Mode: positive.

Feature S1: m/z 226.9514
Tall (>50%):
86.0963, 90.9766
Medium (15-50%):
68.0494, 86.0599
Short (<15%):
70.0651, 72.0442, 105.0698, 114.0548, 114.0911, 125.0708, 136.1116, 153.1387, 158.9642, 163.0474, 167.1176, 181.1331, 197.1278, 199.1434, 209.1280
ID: Likely salt cluster ion: C3H3O6Na4+. It comes off at 17 s.

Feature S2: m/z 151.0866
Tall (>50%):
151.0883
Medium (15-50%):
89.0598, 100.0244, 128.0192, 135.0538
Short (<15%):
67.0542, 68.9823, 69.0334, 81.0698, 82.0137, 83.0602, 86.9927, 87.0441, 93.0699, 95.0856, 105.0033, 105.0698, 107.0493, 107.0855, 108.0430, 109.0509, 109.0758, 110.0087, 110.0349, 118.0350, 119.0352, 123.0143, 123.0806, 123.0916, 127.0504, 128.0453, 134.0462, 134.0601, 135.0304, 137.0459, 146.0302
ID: Losses from the precursor: CO to 123.0916. Fragments with one fitting formula: 123.0916 C7H11N2+, 109.0509 C4H5N4+, 107.0855 C8H11+. It comes off at 21 s.

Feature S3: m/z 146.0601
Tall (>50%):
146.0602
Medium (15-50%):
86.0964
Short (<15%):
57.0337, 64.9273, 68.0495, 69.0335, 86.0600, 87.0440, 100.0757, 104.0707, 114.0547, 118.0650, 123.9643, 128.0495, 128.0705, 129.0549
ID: Ion formula C9H8NO+; adduct and structure open. It comes off at 21 s.

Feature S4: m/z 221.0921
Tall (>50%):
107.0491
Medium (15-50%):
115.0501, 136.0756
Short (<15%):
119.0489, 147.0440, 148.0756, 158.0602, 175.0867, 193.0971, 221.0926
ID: Fragment formulas: 193.0971 C10H13N2O2+, 175.0867 C10H11N2O+, 147.0440 C9H7O2+, 136.0756 C8H10NO+, 115.0501 C4H7N2O2+, 107.0491 C7H7O+. Likely O=C1CNC(=O)C(Cc2ccc(O)cc2)N1 or a close isomer (C11H12N2O3, [M+H]+). Likely class: Carboxylic acids and derivatives. It comes off at 28 s.
Ranked candidates for C11H12N2O3 [M+H]+: O=C1CNC(=O)C(Cc2ccc(O)cc2)N1: 0.71; 5-[(4-hydroxyphenyl)methyl]-1,3-diazinane-2,4-dione, O=C1NCC(Cc2ccc(O)cc2)C(=O)N1: 0.03; something else: 0.26

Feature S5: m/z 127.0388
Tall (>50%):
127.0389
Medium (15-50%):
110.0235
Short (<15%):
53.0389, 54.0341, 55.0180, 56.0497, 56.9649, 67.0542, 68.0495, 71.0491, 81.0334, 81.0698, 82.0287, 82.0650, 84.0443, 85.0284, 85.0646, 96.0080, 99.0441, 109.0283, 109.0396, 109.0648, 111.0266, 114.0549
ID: Losses from the precursor: H2O to 109.0283. Fragment formulas: 109.0283 C6H5O2+, 81.0334 C5H5O+. Ion formula C6H7O3+; adduct and structure open. It comes off at 30 s.

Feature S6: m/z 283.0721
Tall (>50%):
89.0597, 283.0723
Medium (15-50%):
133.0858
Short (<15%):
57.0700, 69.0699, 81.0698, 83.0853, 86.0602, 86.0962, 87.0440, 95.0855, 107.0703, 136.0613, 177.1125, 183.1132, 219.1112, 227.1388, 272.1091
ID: Likely formula C10H16N2O4S ([M+Na]+, ion C10H16N2NaO4S+). A better scan would help confirm this. It comes off at 33 s.

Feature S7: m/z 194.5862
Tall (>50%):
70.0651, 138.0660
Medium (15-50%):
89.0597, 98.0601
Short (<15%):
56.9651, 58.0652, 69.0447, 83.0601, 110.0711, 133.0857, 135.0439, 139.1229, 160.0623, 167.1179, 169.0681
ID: Unassigned. It comes off at 34 s.

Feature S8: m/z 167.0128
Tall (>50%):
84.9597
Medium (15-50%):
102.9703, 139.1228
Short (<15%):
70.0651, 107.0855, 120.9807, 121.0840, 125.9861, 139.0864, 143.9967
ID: Likely inorganic or metal-containing ion. It comes off at 35 s.

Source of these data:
Organism: Bacillus stratosphericus
Acquired on: Q Exactive Plus
Preparation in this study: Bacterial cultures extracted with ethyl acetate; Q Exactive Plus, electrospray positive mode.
Run details: material: bacterial culture extract from marine coral isolate; extract: ethyl acetate; method: Q Exactive Plus, positive ESI
Project: 18 Bacterial Strains 03092020
Accession: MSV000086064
